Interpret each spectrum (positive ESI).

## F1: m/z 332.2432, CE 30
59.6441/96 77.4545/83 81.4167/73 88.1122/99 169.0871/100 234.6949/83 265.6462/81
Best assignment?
Ion formula probably C17H34NO5+. This scan alone may not settle the call. Some main peaks are unassigned, so the spectrum may be mixed. The spectrum may be mixed. It comes off at 8.7 min.

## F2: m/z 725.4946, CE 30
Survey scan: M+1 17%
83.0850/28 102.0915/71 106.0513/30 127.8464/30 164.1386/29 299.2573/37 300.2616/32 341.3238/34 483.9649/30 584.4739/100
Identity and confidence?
The ion is C40H71NO8P+. The selected precursor is its M+1 isotope peak. It comes off at 8.7 min.

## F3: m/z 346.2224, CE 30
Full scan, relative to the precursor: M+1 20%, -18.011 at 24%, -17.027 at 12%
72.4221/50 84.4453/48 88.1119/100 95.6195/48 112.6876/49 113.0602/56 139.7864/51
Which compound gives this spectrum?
Ion formula probably C17H32NO6+. This scan alone may not settle the call. Some main peaks are unassigned, so the spectrum may be mixed. It comes off at 8.7 min.

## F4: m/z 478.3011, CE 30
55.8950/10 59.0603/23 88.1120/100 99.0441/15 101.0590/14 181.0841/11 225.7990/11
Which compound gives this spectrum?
Low-mass fragments fit 99.0441 C5H7O2+, 88.1120 C5H14N+, 59.0603 C2H7N2+. No formula scored well. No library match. The spectrum may be mixed. It comes off at 8.7 min.

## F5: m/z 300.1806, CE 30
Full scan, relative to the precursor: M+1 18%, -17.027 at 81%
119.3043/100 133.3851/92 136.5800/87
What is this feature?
The ion is C15H26NO5+. This scan alone may not settle the call. Some main peaks are unassigned, so the spectrum may be mixed. It comes off at 8.7 min.

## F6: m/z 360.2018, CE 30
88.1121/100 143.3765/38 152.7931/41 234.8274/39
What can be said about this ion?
Ion formula probably C17H30NO7+. Another ion of the same compound would help confirm this. Some main peaks are unassigned, so the spectrum may be mixed. The spectrum may be mixed. It comes off at 8.7 min.

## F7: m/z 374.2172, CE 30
63.0294/33 74.0962/63[C4H12N+] 88.1119/100[C5H14N+] 153.0907/32[C9H13O2+] 167.9526/37 288.0260/30 293.7128/36
Annotation?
Ion formula probably C18H32NO7+. This scan alone may not settle the call. Estimated probability 0.84. The spectrum may be mixed. It comes off at 8.7 min.

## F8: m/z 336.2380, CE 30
66.9028/47 92.8828/44 97.0647/43[C6H9O+] 101.0590/48[C5H9O2+] 113.0592/51[C6H9O2+] 123.0804/100[C8H11O+]
Annotation?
Ion formula probably C16H34NO6+. Estimated probability 0.62. The spectrum may be mixed. It comes off at 8.7 min.

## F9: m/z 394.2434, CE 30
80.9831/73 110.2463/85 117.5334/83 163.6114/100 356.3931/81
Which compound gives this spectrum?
Ion formula probably C18H36NO8+. Another ion of the same compound would help confirm this. Some main peaks are unassigned, so the spectrum may be mixed. The spectrum may be mixed. It comes off at 8.7 min.

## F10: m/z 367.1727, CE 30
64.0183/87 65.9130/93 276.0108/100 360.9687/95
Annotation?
The ion is C17H28NaO7+. Another ion of the same compound would help confirm this. Some main peaks are unassigned, so the spectrum may be mixed. The spectrum may be mixed. It comes off at 8.7 min.

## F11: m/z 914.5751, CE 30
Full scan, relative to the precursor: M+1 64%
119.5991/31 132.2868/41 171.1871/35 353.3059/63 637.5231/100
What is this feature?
Likely the lipid PI 39:6 (C48H81O13P, [M+NH4]+). It comes off at 8.7 min.

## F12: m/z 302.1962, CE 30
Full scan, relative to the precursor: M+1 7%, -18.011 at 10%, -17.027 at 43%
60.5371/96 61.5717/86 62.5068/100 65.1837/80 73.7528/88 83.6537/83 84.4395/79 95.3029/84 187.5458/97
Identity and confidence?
Ion formula probably C15H28NO5+. This scan alone may not settle the call. Some main peaks are unassigned, so the spectrum may be mixed. It comes off at 8.7 min.

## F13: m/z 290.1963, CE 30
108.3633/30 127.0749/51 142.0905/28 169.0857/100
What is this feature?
Ion formula probably C14H28NO5+. This scan alone may not settle the call. Some main peaks are unassigned, so the spectrum may be mixed. The spectrum may be mixed. It comes off at 8.7 min.

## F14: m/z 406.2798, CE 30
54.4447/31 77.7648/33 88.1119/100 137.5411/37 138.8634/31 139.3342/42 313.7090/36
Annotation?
Ion formula probably C20H40NO7+. Another ion of the same compound would help confirm this. Some main peaks are unassigned, so the spectrum may be mixed. The spectrum may be mixed. It comes off at 8.7 min.

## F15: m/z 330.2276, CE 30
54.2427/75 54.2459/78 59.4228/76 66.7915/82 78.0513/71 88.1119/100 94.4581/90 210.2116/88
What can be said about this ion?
Ion formula probably C17H32NO5+. Some main peaks are unassigned, so the spectrum may be mixed. The spectrum may be mixed. It comes off at 8.7 min.

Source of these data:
Source: Caenorhabditis elegans
Acquired on: Thermo Orbitrap ID-X Tribrid
Method: positive mode lipidomics, C18
Genotype: osm-8(dr170) mutant
Material: whole worms (day 1 adults)
Medium: NGM plates with OP50, 51 mM NaCl
Time: day 1 adult
Run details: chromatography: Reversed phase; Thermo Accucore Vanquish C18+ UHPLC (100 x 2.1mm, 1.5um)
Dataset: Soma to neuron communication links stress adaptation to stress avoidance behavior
